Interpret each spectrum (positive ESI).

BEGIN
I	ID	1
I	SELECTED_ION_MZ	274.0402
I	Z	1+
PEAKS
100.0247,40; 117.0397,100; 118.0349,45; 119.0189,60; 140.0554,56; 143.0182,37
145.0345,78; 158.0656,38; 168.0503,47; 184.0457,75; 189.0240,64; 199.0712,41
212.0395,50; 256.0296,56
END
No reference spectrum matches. No formula scored well. Mass differences fit H2O to 256.0296. RT = 0.4 min

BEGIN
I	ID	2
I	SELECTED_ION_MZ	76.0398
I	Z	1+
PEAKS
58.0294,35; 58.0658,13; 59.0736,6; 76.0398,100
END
Best ion formula, uncertain: C2H6NO2+. RT = 0.5 min.
Possible structures for C2H5NO2 [M+H]+ (probability): Glycine, NCC(=O)O (0.18) | 2-hydroxyacetamide, NC(=O)CO (0.10) | 2-aminooxiran-2-ol, NC1(O)CO1 (0.05) | 3-aminooxiran-2-ol, NC1OC1O (0.04) | Acetohydroxamic acid, CC(=O)NO (0.04) | none of these (0.59)
Assigned peaks: 76.0398 = C2H6NO2+ (precursor) | 58.0294 = C2H4NO+

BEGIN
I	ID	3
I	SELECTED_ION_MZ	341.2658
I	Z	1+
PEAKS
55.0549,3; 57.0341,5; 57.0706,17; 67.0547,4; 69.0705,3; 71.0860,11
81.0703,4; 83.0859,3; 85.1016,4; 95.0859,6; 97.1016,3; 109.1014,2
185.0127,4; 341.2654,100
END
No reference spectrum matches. Ranked ion formulas (unconfirmed): C18H38NaO4+, score 0.10. Low-mass fragments fit 109.1014 C8H13+, 97.1016 C7H13+, 95.0859 C7H11+, 85.1016 C6H13+, 83.0859 C6H11+, 81.0703 C6H9+, 71.0860 C5H11+, 69.0705 C5H9+, 67.0547 C5H7+, 57.0706 C4H9+, 57.0341 C3H5O+, 55.0549 C4H7+. RT = 0.5 min

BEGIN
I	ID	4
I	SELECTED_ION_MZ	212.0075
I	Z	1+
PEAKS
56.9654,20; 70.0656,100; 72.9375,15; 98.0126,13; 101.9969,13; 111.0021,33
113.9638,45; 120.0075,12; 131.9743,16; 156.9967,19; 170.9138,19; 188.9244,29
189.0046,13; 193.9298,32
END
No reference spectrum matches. No formula scored well. RT = 0.5 min

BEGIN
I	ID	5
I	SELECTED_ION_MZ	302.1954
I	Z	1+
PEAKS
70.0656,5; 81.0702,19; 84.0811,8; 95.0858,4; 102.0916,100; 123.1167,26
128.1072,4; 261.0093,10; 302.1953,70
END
[M+H]+ of C15H27NO5; best candidate, uncertain: CC1(C)CC(OC(=O)CCC(=O)O)CC(C)(C)N1CCO. RT = 0.6 min.
Possible structures for C15H27NO5 [M+H]+ (probability): CC1(C)CC(OC(=O)CCC(=O)O)CC(C)(C)N1CCO (0.52) | CC1(C)CC(O)CC(C)(C)N1CCOC(=O)CCC(=O)O (0.07) | CCON1C(C)(C)CC(OC(=O)CCC(=O)O)CC1(C)C (0.03) | none of these (0.38)
Assigned peaks: 302.1953 = C15H28NO5+ (precursor) | 123.1167 = C9H15+ | 102.0916 = C5H12NO+ | 84.0811 = C5H10N+ | 81.0702 = C6H9+ | 70.0656 = C4H8N+

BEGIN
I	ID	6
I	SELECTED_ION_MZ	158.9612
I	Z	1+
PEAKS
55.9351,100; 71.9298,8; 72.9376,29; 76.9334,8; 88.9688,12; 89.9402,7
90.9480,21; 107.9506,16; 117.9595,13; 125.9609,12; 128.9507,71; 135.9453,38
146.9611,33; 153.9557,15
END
Reads as inorganic or metal-containing ion. RT = 0.6 min

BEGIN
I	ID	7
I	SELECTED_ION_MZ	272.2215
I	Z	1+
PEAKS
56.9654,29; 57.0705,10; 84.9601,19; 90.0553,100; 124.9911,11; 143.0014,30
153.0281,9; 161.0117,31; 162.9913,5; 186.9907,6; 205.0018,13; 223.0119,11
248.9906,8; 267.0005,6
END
Tentatively the lipid FA 12:0 amide of alanine (C15H29NO3, [M+H]+). Some main peaks are unassigned, so the spectrum may be mixed. RT = 0.6 min

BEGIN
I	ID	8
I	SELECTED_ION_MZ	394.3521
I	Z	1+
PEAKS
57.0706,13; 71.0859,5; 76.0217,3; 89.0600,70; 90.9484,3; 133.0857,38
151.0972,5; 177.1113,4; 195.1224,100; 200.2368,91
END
Best ion formula, uncertain: C21H48NO5+. RT = 0.6 min.
Assigned peaks: 200.2368 = C13H30N+ | 195.1224 = C8H19O5+ | 151.0972 = C6H15O4+ | 71.0859 = C5H11+ | 57.0706 = C4H9+

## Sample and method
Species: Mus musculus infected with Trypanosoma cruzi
Mass spectrometer: q-exactive plus
Study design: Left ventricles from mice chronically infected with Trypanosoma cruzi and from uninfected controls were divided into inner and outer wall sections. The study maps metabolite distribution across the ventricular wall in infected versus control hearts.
Material: left ventricle, inner wall
Treatment: Trypanosoma cruzi infection
Health: chronic Chagas disease
Project: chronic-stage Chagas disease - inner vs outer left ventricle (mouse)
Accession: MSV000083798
